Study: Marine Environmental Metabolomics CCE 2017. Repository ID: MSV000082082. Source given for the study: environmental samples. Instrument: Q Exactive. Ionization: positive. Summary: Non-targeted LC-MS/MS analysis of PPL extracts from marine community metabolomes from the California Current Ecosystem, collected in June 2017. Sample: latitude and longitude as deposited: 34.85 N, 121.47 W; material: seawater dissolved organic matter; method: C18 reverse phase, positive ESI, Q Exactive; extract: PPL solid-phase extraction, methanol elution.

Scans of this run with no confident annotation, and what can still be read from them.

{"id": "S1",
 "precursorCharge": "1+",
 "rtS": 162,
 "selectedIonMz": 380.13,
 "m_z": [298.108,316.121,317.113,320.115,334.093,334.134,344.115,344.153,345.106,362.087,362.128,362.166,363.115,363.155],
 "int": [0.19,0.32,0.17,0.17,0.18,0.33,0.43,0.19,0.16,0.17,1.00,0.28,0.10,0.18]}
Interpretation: No confident formula. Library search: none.

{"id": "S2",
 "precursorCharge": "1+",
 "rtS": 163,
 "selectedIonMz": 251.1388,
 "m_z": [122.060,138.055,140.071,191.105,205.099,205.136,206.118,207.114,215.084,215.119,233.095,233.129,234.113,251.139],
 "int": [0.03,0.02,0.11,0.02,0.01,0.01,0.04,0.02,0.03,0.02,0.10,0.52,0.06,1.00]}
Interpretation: Small ions: 140.071 C7H10NO2+, 122.060 C7H8NO+. No confident formula. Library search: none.

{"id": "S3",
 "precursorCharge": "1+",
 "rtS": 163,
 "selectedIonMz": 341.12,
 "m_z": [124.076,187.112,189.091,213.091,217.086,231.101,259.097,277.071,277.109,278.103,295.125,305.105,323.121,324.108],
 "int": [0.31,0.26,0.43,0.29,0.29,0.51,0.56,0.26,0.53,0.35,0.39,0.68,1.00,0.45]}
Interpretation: Probably not a sample metabolite as such: calcium adduct ion, CaC14H25N2O3S+.

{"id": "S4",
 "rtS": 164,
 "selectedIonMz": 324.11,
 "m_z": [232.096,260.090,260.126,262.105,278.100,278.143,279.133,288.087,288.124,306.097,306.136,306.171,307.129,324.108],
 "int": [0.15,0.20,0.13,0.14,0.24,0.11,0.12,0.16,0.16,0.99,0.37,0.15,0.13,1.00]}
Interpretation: No confident formula. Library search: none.

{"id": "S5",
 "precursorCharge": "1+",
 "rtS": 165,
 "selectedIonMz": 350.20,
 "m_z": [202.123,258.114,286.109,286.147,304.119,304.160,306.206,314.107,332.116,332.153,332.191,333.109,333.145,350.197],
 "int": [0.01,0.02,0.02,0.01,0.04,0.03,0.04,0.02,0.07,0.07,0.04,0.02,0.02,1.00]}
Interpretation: No confident formula. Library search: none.

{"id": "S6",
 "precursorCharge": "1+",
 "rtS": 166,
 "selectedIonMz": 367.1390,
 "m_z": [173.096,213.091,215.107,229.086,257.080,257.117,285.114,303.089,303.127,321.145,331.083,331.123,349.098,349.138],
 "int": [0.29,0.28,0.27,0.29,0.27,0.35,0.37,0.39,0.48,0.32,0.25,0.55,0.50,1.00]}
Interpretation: No confident formula. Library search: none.

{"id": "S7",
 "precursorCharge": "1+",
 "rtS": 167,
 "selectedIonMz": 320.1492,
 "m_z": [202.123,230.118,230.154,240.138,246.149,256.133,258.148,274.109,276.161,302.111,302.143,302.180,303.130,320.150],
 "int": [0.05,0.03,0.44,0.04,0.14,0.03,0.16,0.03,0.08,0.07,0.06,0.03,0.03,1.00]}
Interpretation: No confident formula. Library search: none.

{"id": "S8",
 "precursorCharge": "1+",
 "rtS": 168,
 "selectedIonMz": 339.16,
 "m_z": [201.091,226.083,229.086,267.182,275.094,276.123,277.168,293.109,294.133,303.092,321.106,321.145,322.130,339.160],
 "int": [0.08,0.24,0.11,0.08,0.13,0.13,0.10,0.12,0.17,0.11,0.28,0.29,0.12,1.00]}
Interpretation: Probably not a sample metabolite as such: calcium adduct ion, CaC18H28O2Na+.

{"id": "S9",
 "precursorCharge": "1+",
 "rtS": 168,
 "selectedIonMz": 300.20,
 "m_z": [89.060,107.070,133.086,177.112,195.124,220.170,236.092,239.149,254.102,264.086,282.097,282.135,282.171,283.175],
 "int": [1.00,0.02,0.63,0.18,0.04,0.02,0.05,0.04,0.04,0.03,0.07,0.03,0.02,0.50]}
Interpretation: Small ions: 89.060 C4H9O2+. Commonly read as 89.060 (polyethylene glycol unit), though other structures fit. No confident formula. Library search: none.

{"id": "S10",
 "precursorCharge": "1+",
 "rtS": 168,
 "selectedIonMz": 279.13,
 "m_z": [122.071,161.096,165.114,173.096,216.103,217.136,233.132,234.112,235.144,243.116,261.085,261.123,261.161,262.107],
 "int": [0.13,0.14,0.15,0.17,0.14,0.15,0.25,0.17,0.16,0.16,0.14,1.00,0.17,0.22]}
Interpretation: No confident formula. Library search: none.

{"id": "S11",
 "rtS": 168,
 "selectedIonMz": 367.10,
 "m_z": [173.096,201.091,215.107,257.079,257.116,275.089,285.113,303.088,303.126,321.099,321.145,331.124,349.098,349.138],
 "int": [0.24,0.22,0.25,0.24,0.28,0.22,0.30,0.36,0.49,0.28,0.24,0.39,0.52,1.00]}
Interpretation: Probably not a sample metabolite as such: calcium adduct ion, CaC15H23N2O4S+.

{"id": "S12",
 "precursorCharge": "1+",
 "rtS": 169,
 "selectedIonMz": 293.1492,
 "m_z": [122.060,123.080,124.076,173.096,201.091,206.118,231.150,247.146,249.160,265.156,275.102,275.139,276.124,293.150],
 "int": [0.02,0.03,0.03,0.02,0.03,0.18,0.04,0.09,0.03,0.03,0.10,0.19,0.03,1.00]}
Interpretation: Small ions: 124.076 C7H10NO+, 122.060 C7H8NO+. No confident formula. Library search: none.

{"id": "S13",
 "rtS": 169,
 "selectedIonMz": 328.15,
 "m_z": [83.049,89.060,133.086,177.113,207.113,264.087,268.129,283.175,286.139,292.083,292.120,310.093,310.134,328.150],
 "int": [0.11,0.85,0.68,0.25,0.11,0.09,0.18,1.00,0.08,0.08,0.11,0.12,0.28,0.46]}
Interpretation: Small ions: 133.086 C6H13O3+, 89.060 C4H9O2+, 83.049 C5H7O+. Commonly read as 133.086 (polyethylene glycol unit), 89.060 (polyethylene glycol unit), though other structures fit. No confident formula. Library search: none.

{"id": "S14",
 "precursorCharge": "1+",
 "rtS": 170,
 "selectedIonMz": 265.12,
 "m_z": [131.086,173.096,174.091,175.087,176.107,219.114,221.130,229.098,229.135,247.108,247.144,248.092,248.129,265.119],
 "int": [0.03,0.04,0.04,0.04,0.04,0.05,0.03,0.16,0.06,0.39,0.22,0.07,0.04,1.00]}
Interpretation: Small ions: 131.086 C10H11+. No confident formula. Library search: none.

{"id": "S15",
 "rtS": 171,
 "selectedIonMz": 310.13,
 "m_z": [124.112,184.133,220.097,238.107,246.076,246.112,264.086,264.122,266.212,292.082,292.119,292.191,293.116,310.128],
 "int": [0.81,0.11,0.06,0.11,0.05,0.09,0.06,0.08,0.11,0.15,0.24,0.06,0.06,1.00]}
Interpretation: Small ions: 124.112 C8H14N+. No confident formula. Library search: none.
